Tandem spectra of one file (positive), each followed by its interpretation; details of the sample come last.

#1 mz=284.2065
peak_mz = 89.0598 | RelativeIntensity = 52 | id = C4H9O2+; peak_mz = 133.0860 | RelativeIntensity = 48 | id = C6H13O3+; peak_mz = 151.0967 | RelativeIntensity = 4 | id = C6H15O4+; peak_mz = 177.1122 | RelativeIntensity = 8; peak_mz = 195.1226 | RelativeIntensity = 3
peak_mz = 239.1490 | RelativeIntensity = 100 | id = C10H23O6+ (C2H7N lost); peak_mz = 284.2067 | RelativeIntensity = 2 | id = precursor
Assignment: [M+NH4]+ of C12H26O6; best candidate, uncertain: 3,6,9,12,15-Pentaoxaheptadecan-1-ol, CCOCCOCCOCCOCCOCCO. Class: Organooxygen compounds. It comes off at 55 s.
Structure candidates for C12H26O6 [M+NH4]+, most likely first: 3,6,9,12,15-Pentaoxaheptadecan-1-ol, CCOCCOCCOCCOCCOCCO, p=0.55; not listed, p=0.45

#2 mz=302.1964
peak_mz = 81.0701 | RelativeIntensity = 4; peak_mz = 102.0915 | RelativeIntensity = 100 | id = C5H12NO+; peak_mz = 123.1167 | RelativeIntensity = 20 | id = C9H15+; peak_mz = 302.1957 | RelativeIntensity = 94 | id = precursor
Assignment: [M+H]+ of C15H27NO5; best candidate, uncertain: CC1(C)CC(OC(=O)CCC(=O)O)CC(C)(C)N1CCO. It comes off at 45 s.
Structure candidates for C15H27NO5 [M+H]+, most likely first: CC1(C)CC(OC(=O)CCC(=O)O)CC(C)(C)N1CCO, p=0.65; CC1(C)CC(O)CC(C)(C)N1CCOC(=O)CCC(=O)O, p=0.05; CCON1C(C)(C)CC(OC(=O)CCC(=O)O)CC1(C)C, p=0.04; CC(O)N1C(C)(C)CC(OC(=O)CCC(=O)O)CC1(C)C, p=0.03; not listed, p=0.23

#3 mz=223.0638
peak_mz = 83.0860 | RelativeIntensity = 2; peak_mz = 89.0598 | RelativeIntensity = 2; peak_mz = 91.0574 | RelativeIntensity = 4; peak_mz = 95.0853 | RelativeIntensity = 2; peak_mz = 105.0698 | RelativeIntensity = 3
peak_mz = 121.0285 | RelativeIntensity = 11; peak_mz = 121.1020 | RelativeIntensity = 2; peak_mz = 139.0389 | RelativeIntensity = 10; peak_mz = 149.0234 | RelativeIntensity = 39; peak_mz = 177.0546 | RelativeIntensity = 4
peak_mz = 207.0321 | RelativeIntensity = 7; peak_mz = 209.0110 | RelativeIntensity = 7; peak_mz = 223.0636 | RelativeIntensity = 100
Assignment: Probably not a sample metabolite as such: calcium adduct ion, CaC10H15O3+. It comes off at 29 s.

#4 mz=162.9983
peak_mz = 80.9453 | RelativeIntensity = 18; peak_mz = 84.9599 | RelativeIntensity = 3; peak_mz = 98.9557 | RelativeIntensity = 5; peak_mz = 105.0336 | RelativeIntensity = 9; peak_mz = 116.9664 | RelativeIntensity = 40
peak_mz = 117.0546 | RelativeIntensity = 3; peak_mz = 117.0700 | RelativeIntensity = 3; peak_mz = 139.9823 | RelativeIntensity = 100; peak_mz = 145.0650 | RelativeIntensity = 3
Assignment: Reads as inorganic or metal-containing ion. It comes off at 64 s.

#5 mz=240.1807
peak_mz = 89.0599 | RelativeIntensity = 46 | id = C4H9O2+; peak_mz = 107.0702 | RelativeIntensity = 3; peak_mz = 133.0858 | RelativeIntensity = 27; peak_mz = 177.1123 | RelativeIntensity = 4; peak_mz = 195.1230 | RelativeIntensity = 100 | id = C8H19O5+ (C2H7N lost)
peak_mz = 212.0920 | RelativeIntensity = 4; peak_mz = 222.1133 | RelativeIntensity = 2
Assignment: [M+NH4]+ of C10H22O5, probably 3,6,9,12-Tetraoxatetradecan-1-ol, CCOCCOCCOCCOCCO. Class: Organooxygen compounds. It comes off at 38 s.
Structure candidates for C10H22O5 [M+NH4]+, most likely first: 3,6,9,12-Tetraoxatetradecan-1-ol, CCOCCOCCOCCOCCO, p=0.72; not listed, p=0.28

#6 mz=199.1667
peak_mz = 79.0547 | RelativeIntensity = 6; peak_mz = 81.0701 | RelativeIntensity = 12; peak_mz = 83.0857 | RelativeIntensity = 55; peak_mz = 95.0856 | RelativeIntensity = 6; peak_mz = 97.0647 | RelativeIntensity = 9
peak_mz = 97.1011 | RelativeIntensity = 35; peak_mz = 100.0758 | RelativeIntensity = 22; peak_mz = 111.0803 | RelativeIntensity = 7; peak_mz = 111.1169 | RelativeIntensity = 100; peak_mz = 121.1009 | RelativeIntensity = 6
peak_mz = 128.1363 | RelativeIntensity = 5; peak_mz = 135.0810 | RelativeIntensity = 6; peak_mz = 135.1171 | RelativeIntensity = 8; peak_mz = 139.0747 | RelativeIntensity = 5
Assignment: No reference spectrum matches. Formula: undetermined. It comes off at 28 s.

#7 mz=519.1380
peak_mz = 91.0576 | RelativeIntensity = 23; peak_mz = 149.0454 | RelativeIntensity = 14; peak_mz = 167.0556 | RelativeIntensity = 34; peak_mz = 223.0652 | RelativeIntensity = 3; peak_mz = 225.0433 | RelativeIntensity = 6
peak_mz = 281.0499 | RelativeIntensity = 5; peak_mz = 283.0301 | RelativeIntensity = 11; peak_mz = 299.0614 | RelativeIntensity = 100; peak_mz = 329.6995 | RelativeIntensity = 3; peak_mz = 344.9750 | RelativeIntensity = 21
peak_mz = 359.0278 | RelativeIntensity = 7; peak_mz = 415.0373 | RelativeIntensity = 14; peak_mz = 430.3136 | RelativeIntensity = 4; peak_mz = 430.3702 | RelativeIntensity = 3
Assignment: Reads as siloxane background ion. It comes off at 26 s.

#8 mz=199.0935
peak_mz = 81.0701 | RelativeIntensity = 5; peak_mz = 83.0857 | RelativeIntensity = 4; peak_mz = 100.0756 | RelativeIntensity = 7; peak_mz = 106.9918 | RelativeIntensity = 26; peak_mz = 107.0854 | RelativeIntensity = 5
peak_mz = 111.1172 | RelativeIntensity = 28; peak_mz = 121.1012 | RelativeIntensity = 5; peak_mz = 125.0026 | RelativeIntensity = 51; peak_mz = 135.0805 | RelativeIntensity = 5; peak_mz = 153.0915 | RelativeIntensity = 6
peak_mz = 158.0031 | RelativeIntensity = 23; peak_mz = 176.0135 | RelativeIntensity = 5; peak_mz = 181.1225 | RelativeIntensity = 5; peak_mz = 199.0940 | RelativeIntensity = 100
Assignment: Ion formula probably C8H16NaO4+. It comes off at 53 s.

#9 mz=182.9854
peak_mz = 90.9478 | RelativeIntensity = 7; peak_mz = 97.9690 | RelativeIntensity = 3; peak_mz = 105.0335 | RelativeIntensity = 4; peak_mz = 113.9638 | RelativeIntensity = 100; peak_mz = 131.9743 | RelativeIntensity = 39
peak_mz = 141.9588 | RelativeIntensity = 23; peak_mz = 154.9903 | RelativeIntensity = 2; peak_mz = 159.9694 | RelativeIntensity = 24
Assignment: Reads as inorganic or metal-containing ion. It comes off at 39 s.

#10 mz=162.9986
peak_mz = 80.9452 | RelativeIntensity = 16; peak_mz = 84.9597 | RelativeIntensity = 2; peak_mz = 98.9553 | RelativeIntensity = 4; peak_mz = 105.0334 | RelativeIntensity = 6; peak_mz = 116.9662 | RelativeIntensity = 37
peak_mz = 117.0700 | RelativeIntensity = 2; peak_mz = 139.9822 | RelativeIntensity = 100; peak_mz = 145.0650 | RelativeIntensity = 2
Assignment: Reads as inorganic or metal-containing ion. It comes off at 56 s.

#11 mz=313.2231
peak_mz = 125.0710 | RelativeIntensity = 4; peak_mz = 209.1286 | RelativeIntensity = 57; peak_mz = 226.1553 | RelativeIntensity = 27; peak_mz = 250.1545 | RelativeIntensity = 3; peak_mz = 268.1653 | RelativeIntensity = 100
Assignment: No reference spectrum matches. Candidate ion formulas, none certain: C15H29N4O3+ 0.61. If right, neutral C15H28N4O3, [M+H]+. Under C15H29N4O3+: main product ions: 268.1653 C13H22N3O3+, 226.1553 C11H20N3O2+, 209.1286 C11H17N2O2+. Neutral losses: C2H7N to 268.1653. It comes off at 56 s.

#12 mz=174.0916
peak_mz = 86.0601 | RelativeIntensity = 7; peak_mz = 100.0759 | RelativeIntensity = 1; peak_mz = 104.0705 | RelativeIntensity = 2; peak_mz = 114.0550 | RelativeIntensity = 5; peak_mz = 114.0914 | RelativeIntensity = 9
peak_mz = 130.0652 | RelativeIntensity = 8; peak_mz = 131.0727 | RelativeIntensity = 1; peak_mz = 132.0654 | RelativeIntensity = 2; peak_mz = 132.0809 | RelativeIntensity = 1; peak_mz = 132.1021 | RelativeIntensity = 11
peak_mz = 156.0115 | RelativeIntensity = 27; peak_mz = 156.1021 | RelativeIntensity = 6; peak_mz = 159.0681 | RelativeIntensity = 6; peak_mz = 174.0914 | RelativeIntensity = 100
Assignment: Ion formula probably C11H12NO+. It comes off at 46 s.

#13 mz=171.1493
peak_mz = 83.0857 | RelativeIntensity = 33 | id = C6H11+ (C3H8N2O lost); peak_mz = 89.0711 | RelativeIntensity = 64 | id = C3H9N2O+ (C6H10 lost); peak_mz = 93.0701 | RelativeIntensity = 13 | id = C7H9+ (C2H10N2O lost); peak_mz = 95.0857 | RelativeIntensity = 9 | id = C7H11+ (C2H8N2O lost); peak_mz = 97.0647 | RelativeIntensity = 11 | id = C6H9O+ (C3H10N2 lost)
peak_mz = 97.1013 | RelativeIntensity = 24 | id = C7H13+ (C2H6N2O lost); peak_mz = 107.0855 | RelativeIntensity = 13 | id = C8H11+ (CH8N2O lost); peak_mz = 111.1170 | RelativeIntensity = 5 | id = C8H15+ (CH4N2O lost); peak_mz = 125.0597 | RelativeIntensity = 5; peak_mz = 135.1172 | RelativeIntensity = 13
peak_mz = 143.0856 | RelativeIntensity = 14; peak_mz = 153.0912 | RelativeIntensity = 7; peak_mz = 153.1274 | RelativeIntensity = 11; peak_mz = 171.1496 | RelativeIntensity = 100 | id = precursor
Assignment: Ion C9H19N2O+, likely [M+H]+ of C9H18N2O; structure open. It comes off at 26 s.
Structure candidates for C9H18N2O [M+H]+, most likely first: 3-Cyclohexyl-1,1-dimethylurea, CN(C)C(=O)NC1CCCCC1, p=0.24; 1-Cyclohexyl-3-ethylurea, CCNC(=O)NC1CCCCC1, p=0.05; not listed, p=0.71

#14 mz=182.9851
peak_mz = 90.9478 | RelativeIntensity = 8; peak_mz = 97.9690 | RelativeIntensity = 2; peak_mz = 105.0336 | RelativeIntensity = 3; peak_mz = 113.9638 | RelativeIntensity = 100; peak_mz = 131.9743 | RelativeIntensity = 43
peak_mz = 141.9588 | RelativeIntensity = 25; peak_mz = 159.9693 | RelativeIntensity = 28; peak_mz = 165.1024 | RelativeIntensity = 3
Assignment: Reads as inorganic or metal-containing ion. It comes off at 62 s.

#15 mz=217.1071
peak_mz = 83.0493 | RelativeIntensity = 14 | id = C5H7O+; peak_mz = 89.0598 | RelativeIntensity = 13 | id = C4H9O2+; peak_mz = 91.0545 | RelativeIntensity = 8 | id = C7H7+; peak_mz = 101.0597 | RelativeIntensity = 16 | id = C5H9O2+; peak_mz = 111.0441 | RelativeIntensity = 57 | id = C6H7O2+
peak_mz = 119.0860 | RelativeIntensity = 3; peak_mz = 127.0751 | RelativeIntensity = 4; peak_mz = 129.0549 | RelativeIntensity = 19 | id = C6H9O3+ (C4H8O2 lost); peak_mz = 129.0700 | RelativeIntensity = 17; peak_mz = 147.0803 | RelativeIntensity = 4
peak_mz = 155.0703 | RelativeIntensity = 89 | id = C8H11O3+ (C2H6O2 lost); peak_mz = 173.0810 | RelativeIntensity = 100 | id = C8H13O4+ (C2H4O lost); peak_mz = 199.0962 | RelativeIntensity = 5 | id = C10H15O4+ (H2O lost); peak_mz = 217.1070 | RelativeIntensity = 80 | id = precursor
Assignment: [M+H]+ of C10H16O5; a weak lead is Lactone G (AA-DEG), O=C1CCCCC(=O)OCCOCCO1 or something close to it. It comes off at 25 s.
Structure candidates for C10H16O5 [M+H]+, most likely first: Lactone G (AA-DEG), O=C1CCCCC(=O)OCCOCCO1, p=0.38; not listed, p=0.62

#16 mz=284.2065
peak_mz = 89.0598 | RelativeIntensity = 50 | id = C4H9O2+; peak_mz = 100.0392 | RelativeIntensity = 5; peak_mz = 118.0500 | RelativeIntensity = 4; peak_mz = 121.0286 | RelativeIntensity = 6; peak_mz = 133.0860 | RelativeIntensity = 45 | id = C6H13O3+
peak_mz = 146.0448 | RelativeIntensity = 9; peak_mz = 151.0966 | RelativeIntensity = 5 | id = C6H15O4+; peak_mz = 164.0550 | RelativeIntensity = 4; peak_mz = 177.1122 | RelativeIntensity = 7; peak_mz = 195.1227 | RelativeIntensity = 3
peak_mz = 239.1490 | RelativeIntensity = 100 | id = C10H23O6+ (C2H7N lost); peak_mz = 284.2076 | RelativeIntensity = 3 | id = precursor
Assignment: [M+NH4]+ of C12H26O6; best candidate, uncertain: 3,6,9,12,15-Pentaoxaheptadecan-1-ol, CCOCCOCCOCCOCCOCCO. Class: Organooxygen compounds. It comes off at 60 s.
Structure candidates for C12H26O6 [M+NH4]+, most likely first: 3,6,9,12,15-Pentaoxaheptadecan-1-ol, CCOCCOCCOCCOCCOCCO, p=0.54; not listed, p=0.46

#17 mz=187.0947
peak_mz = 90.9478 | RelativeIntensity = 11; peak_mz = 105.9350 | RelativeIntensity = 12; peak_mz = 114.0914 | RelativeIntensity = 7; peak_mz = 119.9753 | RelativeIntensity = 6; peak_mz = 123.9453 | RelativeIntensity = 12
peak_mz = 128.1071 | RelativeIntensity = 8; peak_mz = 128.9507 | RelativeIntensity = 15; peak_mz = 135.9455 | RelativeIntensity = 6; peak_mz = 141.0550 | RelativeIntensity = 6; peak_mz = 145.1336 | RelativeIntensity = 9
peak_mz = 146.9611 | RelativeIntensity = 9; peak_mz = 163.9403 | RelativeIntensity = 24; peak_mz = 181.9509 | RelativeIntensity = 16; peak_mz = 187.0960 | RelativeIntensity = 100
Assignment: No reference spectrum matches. Formula: undetermined. It comes off at 43 s.

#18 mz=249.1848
peak_mz = 95.0856 | RelativeIntensity = 3; peak_mz = 118.0779 | RelativeIntensity = 6; peak_mz = 123.0442 | RelativeIntensity = 4 | id = C7H7O2+; peak_mz = 150.0681 | RelativeIntensity = 21 | id = C9H10O2+•; peak_mz = 160.1240 | RelativeIntensity = 3
peak_mz = 161.0962 | RelativeIntensity = 100 | id = C11H13O+ (C5H12O lost); peak_mz = 172.0041 | RelativeIntensity = 3; peak_mz = 176.1201 | RelativeIntensity = 4; peak_mz = 236.9854 | RelativeIntensity = 2; peak_mz = 240.8019 | RelativeIntensity = 3
peak_mz = 249.1841 | RelativeIntensity = 18 | id = precursor
Assignment: Ion C16H25O2+, likely [M+H]+ of C16H24O2; structure open. It comes off at 27 s.

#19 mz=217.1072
peak_mz = 83.0492 | RelativeIntensity = 12 | id = C5H7O+; peak_mz = 84.9598 | RelativeIntensity = 7; peak_mz = 88.0756 | RelativeIntensity = 5; peak_mz = 89.0599 | RelativeIntensity = 8 | id = C4H9O2+; peak_mz = 101.0599 | RelativeIntensity = 15 | id = C5H9O2+
peak_mz = 111.0442 | RelativeIntensity = 63 | id = C6H7O2+; peak_mz = 129.0546 | RelativeIntensity = 19 | id = C6H9O3+ (C4H8O2 lost); peak_mz = 129.0697 | RelativeIntensity = 15; peak_mz = 137.0598 | RelativeIntensity = 5 | id = C8H9O2+ (C2H8O3 lost); peak_mz = 155.0706 | RelativeIntensity = 91 | id = C8H11O3+ (C2H6O2 lost)
peak_mz = 173.0810 | RelativeIntensity = 89 | id = C8H13O4+ (C2H4O lost); peak_mz = 193.9480 | RelativeIntensity = 5; peak_mz = 199.0961 | RelativeIntensity = 7 | id = C10H15O4+ (H2O lost); peak_mz = 217.1067 | RelativeIntensity = 100 | id = precursor
Assignment: [M+H]+ of C10H16O5; a weak lead is Lactone G (AA-DEG), O=C1CCCCC(=O)OCCOCCO1 or something close to it. It comes off at 63 s.
Structure candidates for C10H16O5 [M+H]+, most likely first: Lactone G (AA-DEG), O=C1CCCCC(=O)OCCOCCO1, p=0.38; not listed, p=0.62

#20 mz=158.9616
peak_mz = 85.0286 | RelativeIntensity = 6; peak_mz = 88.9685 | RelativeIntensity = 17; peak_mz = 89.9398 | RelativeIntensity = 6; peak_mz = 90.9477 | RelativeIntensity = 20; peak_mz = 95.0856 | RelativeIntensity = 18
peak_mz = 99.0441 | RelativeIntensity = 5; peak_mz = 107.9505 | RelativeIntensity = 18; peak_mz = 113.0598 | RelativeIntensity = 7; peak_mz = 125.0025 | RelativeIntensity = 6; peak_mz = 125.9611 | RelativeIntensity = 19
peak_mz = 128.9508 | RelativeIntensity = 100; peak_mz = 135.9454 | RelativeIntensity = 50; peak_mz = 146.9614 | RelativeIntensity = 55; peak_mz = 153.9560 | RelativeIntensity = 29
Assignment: Reads as inorganic or metal-containing ion. It comes off at 52 s.

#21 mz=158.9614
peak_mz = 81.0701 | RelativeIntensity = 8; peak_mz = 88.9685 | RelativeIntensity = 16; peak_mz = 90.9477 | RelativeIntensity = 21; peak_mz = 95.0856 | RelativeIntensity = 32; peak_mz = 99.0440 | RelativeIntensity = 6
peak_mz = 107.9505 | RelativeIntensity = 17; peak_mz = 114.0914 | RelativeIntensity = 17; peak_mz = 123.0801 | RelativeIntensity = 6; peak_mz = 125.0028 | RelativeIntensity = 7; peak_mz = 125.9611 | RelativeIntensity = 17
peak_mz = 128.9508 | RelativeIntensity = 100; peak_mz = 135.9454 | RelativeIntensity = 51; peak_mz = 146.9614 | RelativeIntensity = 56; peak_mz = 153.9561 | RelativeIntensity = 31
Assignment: Reads as inorganic or metal-containing ion. It comes off at 58 s.

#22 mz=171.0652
peak_mz = 79.0546 | RelativeIntensity = 34 | id = C6H7+ (C2H4O4 lost); peak_mz = 83.0494 | RelativeIntensity = 36 | id = C5H7O+ (C3H4O3 lost); peak_mz = 83.0857 | RelativeIntensity = 33 | id = C6H11+ (C2O4 lost); peak_mz = 88.9527 | RelativeIntensity = 57; peak_mz = 89.0711 | RelativeIntensity = 100
peak_mz = 97.0648 | RelativeIntensity = 61 | id = C6H9O+ (C2H2O3 lost); peak_mz = 100.0758 | RelativeIntensity = 42; peak_mz = 100.1122 | RelativeIntensity = 36; peak_mz = 111.0441 | RelativeIntensity = 41 | id = C6H7O2+ (C2H4O2 lost); peak_mz = 111.0804 | RelativeIntensity = 36
peak_mz = 125.0601 | RelativeIntensity = 40 | id = C7H9O2+ (CH2O2 lost); peak_mz = 135.0442 | RelativeIntensity = 38 | id = C8H7O2+ (2 H2O lost); peak_mz = 153.0555 | RelativeIntensity = 36 | id = C8H9O3+ (H2O lost); peak_mz = 153.0915 | RelativeIntensity = 31
Assignment: Composition C8H11O4+; not identified further. It comes off at 48 s.

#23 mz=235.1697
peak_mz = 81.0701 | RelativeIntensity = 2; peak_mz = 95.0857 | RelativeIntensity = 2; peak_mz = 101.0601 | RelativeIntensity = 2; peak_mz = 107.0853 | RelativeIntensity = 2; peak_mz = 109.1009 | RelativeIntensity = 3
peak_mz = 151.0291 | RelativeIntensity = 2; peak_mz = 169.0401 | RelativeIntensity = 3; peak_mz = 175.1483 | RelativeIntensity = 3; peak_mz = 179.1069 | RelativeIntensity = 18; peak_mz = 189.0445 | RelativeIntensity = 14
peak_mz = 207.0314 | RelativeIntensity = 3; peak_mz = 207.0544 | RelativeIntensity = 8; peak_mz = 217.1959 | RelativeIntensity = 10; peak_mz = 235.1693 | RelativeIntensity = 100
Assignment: Ion formula probably C15H23O2+. It comes off at 45 s.

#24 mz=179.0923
peak_mz = 81.0702 | RelativeIntensity = 3; peak_mz = 95.0602 | RelativeIntensity = 23 | id = C5H7N2+ (C3H4N2O lost); peak_mz = 95.0853 | RelativeIntensity = 3; peak_mz = 105.0334 | RelativeIntensity = 19; peak_mz = 109.1012 | RelativeIntensity = 3
peak_mz = 119.0853 | RelativeIntensity = 7; peak_mz = 123.1167 | RelativeIntensity = 3; peak_mz = 133.1015 | RelativeIntensity = 3; peak_mz = 137.0599 | RelativeIntensity = 4; peak_mz = 137.0822 | RelativeIntensity = 100 | id = C6H9N4+ (C2H2O lost)
peak_mz = 161.0600 | RelativeIntensity = 2; peak_mz = 161.0831 | RelativeIntensity = 3; peak_mz = 161.0964 | RelativeIntensity = 12; peak_mz = 179.0921 | RelativeIntensity = 10 | id = precursor
Assignment: Ion C8H11N4O+, likely [M+H]+ of C8H10N4O; structure open. This scan alone may not settle the call. It comes off at 27 s.

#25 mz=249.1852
peak_mz = 118.0776 | RelativeIntensity = 3; peak_mz = 123.0444 | RelativeIntensity = 4; peak_mz = 133.0648 | RelativeIntensity = 5 | id = C9H9O+; peak_mz = 133.1016 | RelativeIntensity = 3; peak_mz = 150.0678 | RelativeIntensity = 20 | id = C9H10O2+•
peak_mz = 160.1255 | RelativeIntensity = 3; peak_mz = 161.0963 | RelativeIntensity = 100 | id = C11H13O+ (C5H12O lost); peak_mz = 176.1198 | RelativeIntensity = 9; peak_mz = 187.9227 | RelativeIntensity = 2; peak_mz = 249.1847 | RelativeIntensity = 11 | id = precursor
Assignment: Ion C16H25O2+, likely [M+H]+ of C16H24O2; structure open. It comes off at 21 s.

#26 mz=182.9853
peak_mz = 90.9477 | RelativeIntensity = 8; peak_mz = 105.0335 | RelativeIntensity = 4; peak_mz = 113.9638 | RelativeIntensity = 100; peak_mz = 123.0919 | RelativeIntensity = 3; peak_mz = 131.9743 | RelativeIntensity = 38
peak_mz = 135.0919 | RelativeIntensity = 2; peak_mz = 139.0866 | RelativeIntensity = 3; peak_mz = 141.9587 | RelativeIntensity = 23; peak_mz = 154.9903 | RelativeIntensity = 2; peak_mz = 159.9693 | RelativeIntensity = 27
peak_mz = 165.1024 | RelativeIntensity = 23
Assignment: Reads as inorganic or metal-containing ion. It comes off at 44 s.

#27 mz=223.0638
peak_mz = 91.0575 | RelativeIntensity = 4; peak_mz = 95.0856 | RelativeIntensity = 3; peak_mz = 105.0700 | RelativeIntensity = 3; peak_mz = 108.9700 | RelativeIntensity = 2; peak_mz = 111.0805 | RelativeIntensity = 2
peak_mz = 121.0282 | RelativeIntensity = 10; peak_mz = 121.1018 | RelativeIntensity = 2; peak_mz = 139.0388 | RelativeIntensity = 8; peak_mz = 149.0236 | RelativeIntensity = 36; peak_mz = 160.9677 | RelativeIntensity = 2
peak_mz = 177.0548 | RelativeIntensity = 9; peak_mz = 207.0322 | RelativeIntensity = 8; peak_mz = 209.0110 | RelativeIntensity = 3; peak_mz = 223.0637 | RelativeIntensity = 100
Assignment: Probably not a sample metabolite as such: calcium adduct ion, CaC10H15O3+. It comes off at 24 s.

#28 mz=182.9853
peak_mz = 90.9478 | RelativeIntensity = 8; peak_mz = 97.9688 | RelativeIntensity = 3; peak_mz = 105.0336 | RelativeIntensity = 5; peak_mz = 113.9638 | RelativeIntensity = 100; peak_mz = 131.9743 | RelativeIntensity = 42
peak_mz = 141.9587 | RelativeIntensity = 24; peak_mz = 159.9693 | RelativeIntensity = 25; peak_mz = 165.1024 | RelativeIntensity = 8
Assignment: Reads as inorganic or metal-containing ion. It comes off at 50 s.

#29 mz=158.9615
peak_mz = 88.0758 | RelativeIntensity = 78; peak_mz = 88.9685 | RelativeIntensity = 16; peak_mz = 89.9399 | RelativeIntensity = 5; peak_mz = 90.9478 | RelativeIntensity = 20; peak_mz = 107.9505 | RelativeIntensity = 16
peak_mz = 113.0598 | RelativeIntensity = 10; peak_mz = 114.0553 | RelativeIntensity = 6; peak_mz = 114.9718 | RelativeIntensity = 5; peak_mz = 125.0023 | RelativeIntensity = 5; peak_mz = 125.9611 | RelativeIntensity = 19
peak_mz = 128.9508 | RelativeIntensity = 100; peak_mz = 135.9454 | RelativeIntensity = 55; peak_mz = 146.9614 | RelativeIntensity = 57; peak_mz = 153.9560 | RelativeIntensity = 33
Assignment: Reads as inorganic or metal-containing ion. It comes off at 44 s.

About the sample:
Organism or sample type: Amycolatopsis
Mass spectrometer: Q-Exactive
Preparation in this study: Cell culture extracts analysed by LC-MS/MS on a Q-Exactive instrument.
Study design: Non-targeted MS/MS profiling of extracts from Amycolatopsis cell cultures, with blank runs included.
Material: cell culture extract
Method: Q-Exactive LC-MS/MS
Dataset: Amycolatopsis Extracts
Keywords: Amycolatopsis, LC-MS/MS, extracts
